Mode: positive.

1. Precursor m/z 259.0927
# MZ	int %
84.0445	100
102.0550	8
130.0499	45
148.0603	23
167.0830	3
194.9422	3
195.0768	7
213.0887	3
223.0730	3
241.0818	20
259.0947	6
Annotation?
[M+H-H2O]+ of C10H16N2O7; a weak lead is Glu-glu, NC(CCC(=O)O)C(=O)NC(CCC(=O)O)C(=O)O or something close to it. Likely class: Carboxylic acids and derivatives. RT 57 s.
Assigned peaks: 84.0445 C4H6NO+ (C6H9NO5 lost); 102.0550 C4H8NO2+ (C6H7NO4 lost); 130.0499 C5H8NO3+ (C5H7NO3 lost); 148.0603 C5H10NO4+ (C5H5NO2 lost); 195.0768 C9H11N2O3+ (CH2O2 + H2O lost); 241.0818 C10H13N2O5+ (H2O lost); 259.0947 precursor
Possible structures (probability): Glu-glu, NC(CCC(=O)O)C(=O)NC(CCC(=O)O)C(=O)O as [M+H-H2O]+: 0.54; PyroGlu-Glu, O=C(O)CCC(NC(=O)C1CCC(=O)N1)C(=O)O as [M+H]+: 0.17; .gamma.-Glutamyl-L-glutamic Acid, NC(CCC(=O)NC(CCC(=O)O)C(=O)O)C(=O)O as [M+H-H2O]+: 0.08; other: 0.21

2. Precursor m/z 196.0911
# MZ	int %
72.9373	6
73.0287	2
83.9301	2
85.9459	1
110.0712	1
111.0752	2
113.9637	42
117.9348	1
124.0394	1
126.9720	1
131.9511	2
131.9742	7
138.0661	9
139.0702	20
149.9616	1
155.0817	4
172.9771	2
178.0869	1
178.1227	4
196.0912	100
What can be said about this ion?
Likely iron adduct ion: FeC10H20+. RT 126 s.

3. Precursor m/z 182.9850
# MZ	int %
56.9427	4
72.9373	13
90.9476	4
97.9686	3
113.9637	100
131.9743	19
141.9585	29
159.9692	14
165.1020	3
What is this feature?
Reads as inorganic or metal-containing ion. RT 107 s.

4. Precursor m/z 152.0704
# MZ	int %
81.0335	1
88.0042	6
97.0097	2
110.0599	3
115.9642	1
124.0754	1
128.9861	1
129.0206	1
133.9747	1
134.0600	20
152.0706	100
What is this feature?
C8H10NO2+; most likely C8H9NO2 as [M+H]+. No structure assigned. RT 87 s.
Assigned peaks: 81.0335 C5H5O+ (C3H5NO lost); 110.0599 C6H8NO+ (C2H2O lost); 134.0600 C8H8NO+ (H2O lost); 152.0706 precursor

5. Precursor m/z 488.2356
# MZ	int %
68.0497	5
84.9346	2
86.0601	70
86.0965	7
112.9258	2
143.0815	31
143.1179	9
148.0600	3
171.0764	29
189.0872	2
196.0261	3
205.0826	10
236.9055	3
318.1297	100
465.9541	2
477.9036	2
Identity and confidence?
[M+H]+ of C20H33N5O9; a weak lead is CC(C)CC(NC(=O)CN)C(=O)N1CC(O)CC1C(=O)NCC(=O)NC(CCC(=O)O)C(=O)O or something close to it. Likely class: Carboxylic acids and derivatives. RT 80 s.
Assigned peaks: 68.0497 C4H6N+; 86.0601 C4H8NO+; 86.0965 C5H12N+; 143.0815 C6H11N2O2+; 143.1179 C7H15N2O+; 171.0764 C7H11N2O3+; 205.0826 C7H13N2O5+; 318.1297 C12H20N3O7+ (C8H14N2O2 lost)
Possible structures for C20H33N5O9 [M+H]+ (probability): CC(C)CC(NC(=O)CN)C(=O)N1CC(O)CC1C(=O)NCC(=O)NC(CCC(=O)O)C(=O)O: 0.38; CCC(C)C(NC(=O)CN)C(=O)N1CC(O)CC1C(=O)NCC(=O)NC(CCC(=O)O)C(=O)O (in silico): 0.04; other: 0.58

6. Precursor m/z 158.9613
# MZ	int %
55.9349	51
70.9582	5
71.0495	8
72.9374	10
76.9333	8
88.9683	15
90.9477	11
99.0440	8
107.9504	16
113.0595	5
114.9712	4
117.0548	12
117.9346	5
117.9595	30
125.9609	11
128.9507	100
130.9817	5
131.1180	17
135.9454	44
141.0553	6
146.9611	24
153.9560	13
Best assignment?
Reads as inorganic or metal-containing ion. RT 66 s.

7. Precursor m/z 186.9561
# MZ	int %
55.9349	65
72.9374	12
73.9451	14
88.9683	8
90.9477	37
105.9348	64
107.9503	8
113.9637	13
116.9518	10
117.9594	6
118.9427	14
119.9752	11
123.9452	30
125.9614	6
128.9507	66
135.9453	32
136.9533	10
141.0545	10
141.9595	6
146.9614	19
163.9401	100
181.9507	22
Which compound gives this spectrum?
Reads as inorganic or metal-containing ion. RT 161 s.

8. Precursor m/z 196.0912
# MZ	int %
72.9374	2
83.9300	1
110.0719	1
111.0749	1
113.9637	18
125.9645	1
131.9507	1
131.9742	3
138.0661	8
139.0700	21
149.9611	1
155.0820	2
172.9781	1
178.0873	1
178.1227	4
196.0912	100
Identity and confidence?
Likely iron adduct ion: FeC10H20+. RT 172 s.

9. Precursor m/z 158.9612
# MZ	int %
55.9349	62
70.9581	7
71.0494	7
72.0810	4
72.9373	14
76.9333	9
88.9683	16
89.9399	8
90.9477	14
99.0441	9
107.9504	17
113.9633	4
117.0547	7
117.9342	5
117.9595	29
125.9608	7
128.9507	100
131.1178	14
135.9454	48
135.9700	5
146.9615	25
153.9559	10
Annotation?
Reads as inorganic or metal-containing ion. RT 97 s.

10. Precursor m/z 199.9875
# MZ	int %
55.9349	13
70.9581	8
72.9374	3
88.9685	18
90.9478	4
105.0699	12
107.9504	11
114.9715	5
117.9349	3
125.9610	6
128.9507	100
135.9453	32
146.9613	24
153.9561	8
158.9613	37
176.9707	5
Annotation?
Reads as inorganic or metal-containing ion. RT 172 s.

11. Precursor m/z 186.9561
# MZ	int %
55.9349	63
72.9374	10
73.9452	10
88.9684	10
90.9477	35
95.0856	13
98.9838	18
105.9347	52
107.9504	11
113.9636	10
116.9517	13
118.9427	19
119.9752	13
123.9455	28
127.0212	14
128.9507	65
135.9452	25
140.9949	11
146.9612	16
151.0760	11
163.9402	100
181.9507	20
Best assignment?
Reads as inorganic or metal-containing ion. RT 77 s.

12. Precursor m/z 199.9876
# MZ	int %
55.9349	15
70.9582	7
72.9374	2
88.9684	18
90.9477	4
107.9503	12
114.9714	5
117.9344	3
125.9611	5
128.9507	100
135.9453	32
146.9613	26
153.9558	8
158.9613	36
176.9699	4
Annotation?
Reads as inorganic or metal-containing ion. RT 112 s.

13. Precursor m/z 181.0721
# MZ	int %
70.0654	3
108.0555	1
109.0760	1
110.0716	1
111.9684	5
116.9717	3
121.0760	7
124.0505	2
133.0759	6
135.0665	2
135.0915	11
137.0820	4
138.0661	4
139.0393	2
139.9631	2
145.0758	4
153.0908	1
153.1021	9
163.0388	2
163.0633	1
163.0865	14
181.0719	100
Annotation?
C7H9N4O2+; most likely C7H8N4O2 as [M+H]+. No structure assigned. RT 89 s.

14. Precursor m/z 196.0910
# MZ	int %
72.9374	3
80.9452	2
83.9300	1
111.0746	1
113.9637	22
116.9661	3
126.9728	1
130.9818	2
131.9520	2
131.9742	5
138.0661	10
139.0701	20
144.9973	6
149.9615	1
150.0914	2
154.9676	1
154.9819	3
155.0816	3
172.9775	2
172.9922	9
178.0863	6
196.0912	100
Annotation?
Likely chromium adduct ion: CrC9H20O+. RT 70 s.

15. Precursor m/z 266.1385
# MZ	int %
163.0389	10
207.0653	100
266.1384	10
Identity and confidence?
Likely Caffeoylcholine, C[N+](C)(C)CCOC(=O)C=Cc1ccc(O)c(O)c1 or a close isomer (C14H20NO4, [M]+). RT 88 s.
Assigned peaks: 163.0389 C9H7O3+ (C5H13NO lost); 207.0653 C11H11O4+ (C3H9N lost); 266.1384 precursor
Possible structures for C14H20NO4 [M]+ (probability): Caffeoylcholine, C[N+](C)(C)CCOC(=O)C=Cc1ccc(O)c(O)c1: 0.33; other: 0.67

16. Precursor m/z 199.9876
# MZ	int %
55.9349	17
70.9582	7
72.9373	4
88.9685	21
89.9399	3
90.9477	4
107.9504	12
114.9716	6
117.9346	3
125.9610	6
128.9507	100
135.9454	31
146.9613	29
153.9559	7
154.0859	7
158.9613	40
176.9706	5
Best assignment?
Reads as inorganic or metal-containing ion. RT 76 s.

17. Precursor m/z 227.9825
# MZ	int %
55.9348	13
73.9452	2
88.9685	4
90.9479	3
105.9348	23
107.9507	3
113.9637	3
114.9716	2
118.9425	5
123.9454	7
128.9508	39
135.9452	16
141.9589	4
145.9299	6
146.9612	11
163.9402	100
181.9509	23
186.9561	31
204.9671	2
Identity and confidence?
Reads as inorganic or metal-containing ion. RT 117 s.

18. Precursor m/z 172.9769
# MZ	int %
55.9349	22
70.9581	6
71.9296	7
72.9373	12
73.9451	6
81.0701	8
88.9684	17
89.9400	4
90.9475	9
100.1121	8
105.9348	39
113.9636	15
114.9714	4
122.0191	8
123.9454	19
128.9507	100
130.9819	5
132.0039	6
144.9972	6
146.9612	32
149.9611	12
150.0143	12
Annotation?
Reads as inorganic or metal-containing ion. RT 59 s.

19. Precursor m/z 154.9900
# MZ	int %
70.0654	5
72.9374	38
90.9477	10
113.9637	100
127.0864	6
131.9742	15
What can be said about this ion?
Reads as inorganic or metal-containing ion. RT 110 s.

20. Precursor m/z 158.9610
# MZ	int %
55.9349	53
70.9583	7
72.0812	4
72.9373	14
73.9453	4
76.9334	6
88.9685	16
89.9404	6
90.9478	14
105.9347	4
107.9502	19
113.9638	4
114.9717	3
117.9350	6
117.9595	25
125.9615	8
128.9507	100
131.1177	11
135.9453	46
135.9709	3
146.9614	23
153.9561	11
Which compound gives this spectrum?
Reads as inorganic or metal-containing ion. RT 179 s.

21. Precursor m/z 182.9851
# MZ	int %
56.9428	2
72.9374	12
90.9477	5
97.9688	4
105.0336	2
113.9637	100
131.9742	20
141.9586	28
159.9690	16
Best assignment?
Reads as inorganic or metal-containing ion. RT 147 s.

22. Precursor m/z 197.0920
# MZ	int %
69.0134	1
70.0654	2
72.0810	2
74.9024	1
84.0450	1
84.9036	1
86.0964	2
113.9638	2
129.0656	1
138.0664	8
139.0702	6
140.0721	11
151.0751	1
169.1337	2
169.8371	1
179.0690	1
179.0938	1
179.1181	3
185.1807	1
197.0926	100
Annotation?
Tentative composition C9H13N2O3+. This spectrum alone may not be enough to confirm it. RT 177 s.

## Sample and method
Sample origin: Paenibacillus polymyxa
Mass spectrometer: Q Exactive
Sample metadata: method: C18 positive mode Q Exactive; extract: methanol-water 1:1; time: 6 days; material: spent coffee grounds; treatment: inoculated with Paenibacillus
Dataset: Paenibacillus in spent coffee grounds
